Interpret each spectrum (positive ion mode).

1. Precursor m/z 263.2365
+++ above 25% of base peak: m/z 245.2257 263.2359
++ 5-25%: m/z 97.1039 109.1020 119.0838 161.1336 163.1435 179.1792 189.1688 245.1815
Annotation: Ion formula C18H31O+; adduct and structure open. Retention time: 377 s.

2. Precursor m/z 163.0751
+++ above 25% of base peak: m/z 163.0771 [C10H11O2+ (precursor)]
++ 5-25%: m/z 105.0334 [C7H5O+] 107.0629
+ below 5%: m/z 106.0449 119.0917 145.1254
Annotation: Tentative composition C10H11O2+. Possibly formed in the source. Retention time: 359 s.

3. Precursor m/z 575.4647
+++ above 25% of base peak: m/z 279.2320 [C18H31O2+] 575.4653 [C36H63O5+ (precursor)]
++ 5-25%: m/z 95.0846 [C7H11+] 181.1231 [C11H17O2+] 183.1360 [C11H19O2+] 195.1365 [C12H19O2+] 251.2410 280.2307 297.2375 573.3955
Annotation: Tentative composition C36H63O5+. Another ion of the same compound would help confirm this. Retention time: 383 s.

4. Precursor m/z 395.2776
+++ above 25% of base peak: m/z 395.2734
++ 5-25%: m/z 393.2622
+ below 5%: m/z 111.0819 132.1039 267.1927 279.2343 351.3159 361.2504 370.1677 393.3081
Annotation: Tentative composition C21H40NaO5+. Another ion of the same compound would help confirm this. Retention time: 381 s.

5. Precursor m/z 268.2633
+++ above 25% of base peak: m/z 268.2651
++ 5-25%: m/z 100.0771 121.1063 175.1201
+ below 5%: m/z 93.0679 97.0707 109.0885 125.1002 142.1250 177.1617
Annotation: Tentative composition C17H34NO+. This scan alone may not settle the call. Retention time: 411 s.

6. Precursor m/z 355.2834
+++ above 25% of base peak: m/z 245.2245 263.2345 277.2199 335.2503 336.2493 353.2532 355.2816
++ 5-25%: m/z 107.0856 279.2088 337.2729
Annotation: Tentative composition C21H39O4+. Retention time: 377 s.

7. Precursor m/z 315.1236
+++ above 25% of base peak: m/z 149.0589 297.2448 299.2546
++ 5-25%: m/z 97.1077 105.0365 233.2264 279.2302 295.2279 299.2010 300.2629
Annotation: Tentative composition C18H19O5+. This scan alone may not settle the call. Much of the strong signal is not assigned to this ion. Retention time: 397 s.

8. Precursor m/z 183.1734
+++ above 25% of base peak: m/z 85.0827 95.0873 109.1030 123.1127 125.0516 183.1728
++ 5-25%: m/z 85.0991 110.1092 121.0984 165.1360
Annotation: C12H23O+; most likely C12H22O as [M+H]+. No structure assigned. Retention time: 377 s.

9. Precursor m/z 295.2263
+++ above 25% of base peak: m/z 277.2160 [C18H29O2+]
++ 5-25%: m/z 151.1119 [C10H15O+] 278.2199 279.2310 295.2267 [C18H31O3+ (precursor)]
+ below 5%: m/z 179.1406 249.2207 [C17H29O+]
Annotation: Probably FA 18:3;O, C18H30O3, as [M+H]+. Retention time: 368 s.

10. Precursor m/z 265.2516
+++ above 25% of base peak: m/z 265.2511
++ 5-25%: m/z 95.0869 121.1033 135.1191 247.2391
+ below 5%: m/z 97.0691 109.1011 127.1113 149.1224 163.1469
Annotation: Ion formula C18H33O+; adduct and structure open. Retention time: 387 s.

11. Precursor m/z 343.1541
+++ above 25% of base peak: m/z 163.0761 [C10H11O2+]
++ 5-25%: m/z 105.0331 [C7H5O+] 163.0206 164.0807
+ below 5%: m/z 164.0649
Annotation: [M+H]+ of C20H22O5; best candidate, uncertain: Di(propylene glycol) dibenzoate, CC(COCC(C)OC(=O)c1ccccc1)OC(=O)c1ccccc1. This scan alone may not settle the call. Retention time: 412 s.
Possible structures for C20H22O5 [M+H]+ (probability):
- 0.59 Di(propylene glycol) dibenzoate, CC(COCC(C)OC(=O)c1ccccc1)OC(=O)c1ccccc1
- 0.07 2-(2-benzoyloxypropoxy)propyl benzoate, CC(COC(=O)c1ccccc1)OCC(C)OC(=O)c1ccccc1
- 0.04 3-(3-benzoyloxypropoxy)propyl benzoate, O=C(OCCCOCCCOC(=O)c1ccccc1)c1ccccc1
- 0.30 not listed

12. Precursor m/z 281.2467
+++ above 25% of base peak: m/z 97.1017 [C7H13+] 111.1173 [C8H15+] 245.2253 [C18H29+] 263.2378 [C18H31O+] 264.2394 281.2462 [C18H33O2+ (precursor)]
++ 5-25%: m/z 121.1021 [C9H13+] 125.1322 [C9H17+] 179.1438 [C12H19O+] 246.2289
Annotation: C18H33O2+; most likely C18H32O2 as [M+H]+. No structure assigned. Likely class: Fatty Acyls. Retention time: 367 s.

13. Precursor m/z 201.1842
+++ above 25% of base peak: m/z 201.1840 [C12H25O2+ (precursor)]
++ 5-25%: m/z 89.0582 103.0767 [C5H11O2+] 117.0891
+ below 5%: m/z 85.0631 [C5H9O+] 88.0524 95.0858 [C7H11+] 101.0622 163.1376 183.1467
Annotation: C12H25O2+; most likely C12H24O2 as [M+H]+. No structure assigned. Retention time: 374 s.
Possible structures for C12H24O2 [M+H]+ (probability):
- 0.32 Methyl undecanoate, CCCCCCCCCCC(=O)OC
- 0.10 Decyl acetate, CCCCCCCCCCOC(C)=O
- 0.58 not listed

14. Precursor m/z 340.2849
+++ above 25% of base peak: m/z 340.2839 [C20H38NO3+ (precursor)]
++ 5-25%: m/z 280.2621 [C18H34NO+] 298.2757 [C18H36NO2+] 338.1024
+ below 5%: m/z 95.0874 163.0793 263.2353 [C18H31O+] 281.2675 299.2789 322.2724 [C20H36NO2+]
Annotation: Tentative composition C20H38NO3+. Retention time: 406 s.

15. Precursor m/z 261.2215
+++ above 25% of base peak: m/z 243.2086 [C18H27+] 261.2235 [C18H29O+ (precursor)]
++ 5-25%: m/z 93.0694 [C7H9+] 149.1389 161.1329 [C12H17+] 163.1174 177.1256 [C12H17O+] 191.1440 [C13H19O+] 233.2300 244.2189
Annotation: Tentative composition C18H29O+. Retention time: 384 s.

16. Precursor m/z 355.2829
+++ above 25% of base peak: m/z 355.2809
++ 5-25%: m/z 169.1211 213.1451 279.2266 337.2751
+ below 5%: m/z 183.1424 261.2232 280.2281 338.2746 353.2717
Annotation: Tentative composition C21H39O4+. Retention time: 394 s.

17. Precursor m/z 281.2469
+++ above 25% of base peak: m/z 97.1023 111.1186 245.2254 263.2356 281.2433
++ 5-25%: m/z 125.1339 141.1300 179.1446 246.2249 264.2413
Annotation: Neutral losses: H2O to 263.2356, 2 H2O to 245.2254. Tentative formulas, best first: C18H33O2+ (74% of fragment height). Under C18H33O2+: main product ions: 263.2356 C18H31O+, 245.2254 C18H29+, 179.1446 C12H19O+, 125.1339 C9H17+, 111.1186 C8H15+, 97.1023 C7H13+. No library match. Retention time: 401 s.

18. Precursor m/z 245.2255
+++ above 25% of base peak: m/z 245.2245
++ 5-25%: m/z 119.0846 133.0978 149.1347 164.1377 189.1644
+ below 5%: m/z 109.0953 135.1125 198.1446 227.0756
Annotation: Tentative composition C18H29+. Another ion of the same compound would help confirm this. Retention time: 373 s.

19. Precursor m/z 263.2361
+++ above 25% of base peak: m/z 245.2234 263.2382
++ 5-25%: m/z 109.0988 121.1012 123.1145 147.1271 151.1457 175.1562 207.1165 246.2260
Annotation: Tentative composition C18H31O+. Retention time: 406 s.

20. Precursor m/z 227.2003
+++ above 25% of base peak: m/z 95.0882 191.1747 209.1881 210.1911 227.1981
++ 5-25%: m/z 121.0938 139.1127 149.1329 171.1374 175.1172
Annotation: C14H27O2+; most likely C14H26O2 as [M+H]+. No structure assigned. Much of the strong signal is not assigned to this ion. Retention time: 388 s.

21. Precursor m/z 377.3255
+++ above 25% of base peak: m/z 195.1218 [C8H19O5+] 377.3270 [C21H45O5+ (precursor)]
++ 5-25%: m/z 107.0678 113.1361 126.0157 133.0806 177.1067 177.1210 195.0804 196.1313
Annotation: C21H45O5+; most likely C21H44O5 as [M+H]+. No structure assigned. Likely class: Organooxygen compounds. Retention time: 408 s.
Possible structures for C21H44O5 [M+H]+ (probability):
- 0.38 2-[2-[2-(2-tridecoxyethoxy)ethoxy]ethoxy]ethanol, CCCCCCCCCCCCCOCCOCCOCCOCCO
- 0.11 2-[2-[2-(2-tridecan-7-yloxyethoxy)ethoxy]ethoxy]ethanol, CCCCCCC(CCCCCC)OCCOCCOCCOCCO
- 0.10 2-[2-[2-(2-tridecan-5-yloxyethoxy)ethoxy]ethoxy]ethanol, CCCCCCCCC(CCCC)OCCOCCOCCOCCO
- 0.08 2-[2-[2-(2-tridecan-6-yloxyethoxy)ethoxy]ethoxy]ethanol, CCCCCCCC(CCCCC)OCCOCCOCCOCCO
- 0.33 not listed

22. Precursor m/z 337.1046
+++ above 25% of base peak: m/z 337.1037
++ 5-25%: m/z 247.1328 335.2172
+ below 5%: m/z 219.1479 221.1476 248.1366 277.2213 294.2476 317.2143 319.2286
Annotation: Tentative composition C18H18NaO5+. Another ion of the same compound would help confirm this. Retention time: 359 s.

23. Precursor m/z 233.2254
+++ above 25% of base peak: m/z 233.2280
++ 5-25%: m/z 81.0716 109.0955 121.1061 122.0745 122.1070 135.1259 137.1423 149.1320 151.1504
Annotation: Ion formula C17H29+; adduct and structure open. This scan alone may not settle the call. Retention time: 385 s.

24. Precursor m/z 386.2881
+++ above 25% of base peak: m/z 130.0509 [C5H8NO3+] 148.0611 [C5H10NO4+] 386.2903 [C21H40NO5+ (precursor)]
++ 5-25%: m/z 84.0459 [C4H6NO+] 95.0848 [C7H11+] 102.0475 148.0325 149.0658 239.2410 368.2779 [C21H38NO4+]
Annotation: [M+H]+ of C21H39NO5; probably N-Palmitoyl glutamic acid, CCCCCCCCCCCCCCCC(=O)NC(CCC(=O)O)C(=O)O or a near isomer. Retention time: 386 s.
Possible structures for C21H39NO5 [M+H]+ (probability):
- 0.85 N-Palmitoyl glutamic acid, CCCCCCCCCCCCCCCC(=O)NC(CCC(=O)O)C(=O)O
- 0.15 not listed

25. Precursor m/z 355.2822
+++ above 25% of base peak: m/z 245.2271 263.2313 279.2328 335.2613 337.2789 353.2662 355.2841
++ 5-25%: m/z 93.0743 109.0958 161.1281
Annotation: Tentative composition C21H39O4+. Retention time: 379 s.

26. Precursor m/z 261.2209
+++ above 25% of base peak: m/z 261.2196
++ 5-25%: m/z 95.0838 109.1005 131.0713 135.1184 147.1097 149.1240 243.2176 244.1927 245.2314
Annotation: Tentative composition C18H29O+. This scan alone may not settle the call. Retention time: 385 s.

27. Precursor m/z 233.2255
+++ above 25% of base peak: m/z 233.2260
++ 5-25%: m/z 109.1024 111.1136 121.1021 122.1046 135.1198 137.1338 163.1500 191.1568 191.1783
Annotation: Tentative composition C17H29+. Retention time: 384 s.

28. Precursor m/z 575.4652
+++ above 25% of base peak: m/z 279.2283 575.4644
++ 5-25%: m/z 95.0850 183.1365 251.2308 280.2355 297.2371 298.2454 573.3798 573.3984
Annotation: Tentative composition C36H63O5+. Another ion of the same compound would help confirm this. Much of the strong signal is not assigned to this ion. Retention time: 384 s.

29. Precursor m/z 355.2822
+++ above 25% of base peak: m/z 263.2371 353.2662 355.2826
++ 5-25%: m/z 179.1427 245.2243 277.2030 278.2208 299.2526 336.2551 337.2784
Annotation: Tentative composition C21H39O4+. Retention time: 376 s.

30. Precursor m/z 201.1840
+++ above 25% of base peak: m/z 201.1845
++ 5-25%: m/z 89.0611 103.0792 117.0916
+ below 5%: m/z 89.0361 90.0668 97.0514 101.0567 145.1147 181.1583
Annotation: C12H25O2+; most likely C12H24O2 as [M+H]+. No structure assigned. Retention time: 377 s.

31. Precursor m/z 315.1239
+++ above 25% of base peak: m/z 149.0598 [C9H9O2+ from *CCOC(=O)c1ccccc1] 279.2339
++ 5-25%: m/z 105.0302 150.0635 169.1177 251.2421 280.2260 295.2221 297.2427
+ below 5%: m/z 104.0727
Annotation: [M+H]+ of C18H18O5, probably Diethylene glycol dibenzoate, O=C(OCCOCCOC(=O)c1ccccc1)c1ccccc1. This scan alone may not settle the call. Retention time: 391 s.
Possible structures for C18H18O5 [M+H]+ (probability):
- 0.78 Diethylene glycol dibenzoate, O=C(OCCOCCOC(=O)c1ccccc1)c1ccccc1
- 0.22 not listed

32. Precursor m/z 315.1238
+++ above 25% of base peak: m/z 149.0609 [C9H9O2+]
++ 5-25%: m/z 104.0719 105.0354 211.1735 233.2246 279.2321 297.2411 298.2325
+ below 5%: m/z 150.0624 244.2149
Annotation: Tentatively Diethylene glycol dibenzoate, O=C(OCCOCCOC(=O)c1ccccc1)c1ccccc1 or a related isomer (C18H18O5, [M+H]+). Retention time: 390 s.
Possible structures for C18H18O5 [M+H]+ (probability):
- 0.43 Diethylene glycol dibenzoate, O=C(OCCOCCOC(=O)c1ccccc1)c1ccccc1
- 0.57 not listed

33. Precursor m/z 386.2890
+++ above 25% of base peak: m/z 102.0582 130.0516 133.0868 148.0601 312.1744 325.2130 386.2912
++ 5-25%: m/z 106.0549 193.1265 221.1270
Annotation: Tentative composition C21H40NO5+. Retention time: 389 s.

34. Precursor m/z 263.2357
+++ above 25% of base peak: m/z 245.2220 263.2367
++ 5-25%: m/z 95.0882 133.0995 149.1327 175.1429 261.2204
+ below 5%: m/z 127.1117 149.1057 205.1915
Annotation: Ion formula C18H31O+; adduct and structure open. Retention time: 360 s.

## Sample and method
Organism or sample type: Homo sapiens
Instrument: maXis
Clinical group: deceased
Extract: 80% methanol
Method: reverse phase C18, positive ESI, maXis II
Treatment: decomposition of donor body outdoors
Material: skin swab
Data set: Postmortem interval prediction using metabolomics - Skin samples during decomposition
